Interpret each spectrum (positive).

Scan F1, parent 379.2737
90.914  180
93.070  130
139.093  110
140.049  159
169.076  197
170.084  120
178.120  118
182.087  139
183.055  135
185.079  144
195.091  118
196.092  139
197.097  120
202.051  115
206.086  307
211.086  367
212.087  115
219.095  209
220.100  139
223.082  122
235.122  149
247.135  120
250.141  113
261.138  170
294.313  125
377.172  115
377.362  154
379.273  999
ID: By mass alone: 93.070 C7H9+. RT 10.4 min.

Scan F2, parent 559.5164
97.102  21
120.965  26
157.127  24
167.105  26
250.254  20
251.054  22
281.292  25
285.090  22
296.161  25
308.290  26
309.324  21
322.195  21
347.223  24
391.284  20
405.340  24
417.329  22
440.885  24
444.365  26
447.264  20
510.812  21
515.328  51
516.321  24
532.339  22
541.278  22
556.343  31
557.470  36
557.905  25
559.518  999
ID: Composition C34H68N2NaO2+; not identified further. Another ion of the same compound would help confirm this. RT 10.5 min.

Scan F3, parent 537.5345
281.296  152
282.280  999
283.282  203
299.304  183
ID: [M+H]+ of C34H68N2O2; a weak lead is N-[2-(hexadecanoylamino)ethyl]hexadecanamide, CCCCCCCCCCCCCCCC(=O)NCCNC(=O)CCCCCCCCCCCCCCC or something close to it. Confidence 0.68. RT 10.6 min.
Candidates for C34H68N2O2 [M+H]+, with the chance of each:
- N-[2-(hexadecanoylamino)ethyl]hexadecanamide, CCCCCCCCCCCCCCCC(=O)NCCNC(=O)CCCCCCCCCCCCCCC, p=68%
- something else, p=32%

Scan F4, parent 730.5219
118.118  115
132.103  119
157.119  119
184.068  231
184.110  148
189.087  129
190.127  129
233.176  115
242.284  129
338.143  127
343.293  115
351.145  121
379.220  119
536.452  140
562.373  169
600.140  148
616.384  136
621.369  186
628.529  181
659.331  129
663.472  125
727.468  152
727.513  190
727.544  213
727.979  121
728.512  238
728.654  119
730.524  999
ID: Tentative composition C43H72NO8+. This scan alone may not settle the call. RT 10.6 min.

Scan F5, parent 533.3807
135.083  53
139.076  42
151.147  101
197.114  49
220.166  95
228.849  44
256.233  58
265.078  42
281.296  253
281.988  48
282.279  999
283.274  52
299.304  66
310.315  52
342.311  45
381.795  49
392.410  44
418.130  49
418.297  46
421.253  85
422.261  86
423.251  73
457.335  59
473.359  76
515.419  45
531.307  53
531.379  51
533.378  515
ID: Candidate ion formulas, none certain: C27H53N2O8+ 0.12. RT 10.6 min.

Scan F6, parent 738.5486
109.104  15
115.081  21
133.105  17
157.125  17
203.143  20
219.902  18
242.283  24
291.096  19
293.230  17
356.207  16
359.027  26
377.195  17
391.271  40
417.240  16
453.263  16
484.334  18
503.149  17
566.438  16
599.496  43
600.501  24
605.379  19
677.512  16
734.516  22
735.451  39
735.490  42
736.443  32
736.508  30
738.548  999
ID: Composition C40H77NNaO9+; not identified further. Another ion of the same compound would help confirm this. RT 10.7 min.

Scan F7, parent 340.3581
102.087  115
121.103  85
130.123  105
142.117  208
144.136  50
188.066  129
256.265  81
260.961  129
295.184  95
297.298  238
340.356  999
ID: Tentative composition C22H46NO+. This scan alone may not settle the call. RT 10.8 min.

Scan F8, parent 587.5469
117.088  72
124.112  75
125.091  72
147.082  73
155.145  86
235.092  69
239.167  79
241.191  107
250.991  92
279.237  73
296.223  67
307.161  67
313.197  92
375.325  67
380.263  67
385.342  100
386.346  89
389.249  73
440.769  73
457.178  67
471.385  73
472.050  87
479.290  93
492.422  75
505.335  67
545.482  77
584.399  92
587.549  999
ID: Tentative composition C36H72N2NaO2+. Another ion of the same compound would help confirm this. RT 10.8 min.

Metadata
Acquired on: maXis
Run details: run type: blank
Dataset: CF Strains ASM Media
